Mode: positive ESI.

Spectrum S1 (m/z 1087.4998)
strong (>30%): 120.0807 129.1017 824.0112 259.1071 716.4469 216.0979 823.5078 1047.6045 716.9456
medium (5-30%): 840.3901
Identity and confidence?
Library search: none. No formula scored well. RT 395 s.

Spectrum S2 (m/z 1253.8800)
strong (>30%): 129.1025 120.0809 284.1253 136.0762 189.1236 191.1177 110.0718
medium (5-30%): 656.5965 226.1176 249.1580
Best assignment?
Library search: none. No formula scored well. Low-mass fragments fit 136.0762 C8H10NO+. Possible markers: 136.0762 (tyrosine immonium). RT 396 s.

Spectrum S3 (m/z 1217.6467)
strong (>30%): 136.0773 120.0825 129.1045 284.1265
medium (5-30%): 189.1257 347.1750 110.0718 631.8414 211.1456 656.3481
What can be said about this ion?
Ion formula probably C66H89N8O14+. Another ion of the same compound would help confirm this. Some main peaks are unassigned, so the spectrum may be mixed. RT 394 s.

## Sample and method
Source: Homo sapiens
Mass spectrometer: maXis
Preparation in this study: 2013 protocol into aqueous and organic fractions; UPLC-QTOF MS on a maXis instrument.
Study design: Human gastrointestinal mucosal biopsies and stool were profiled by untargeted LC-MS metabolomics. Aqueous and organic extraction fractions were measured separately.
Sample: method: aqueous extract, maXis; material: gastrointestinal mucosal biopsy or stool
Title: Human dataset
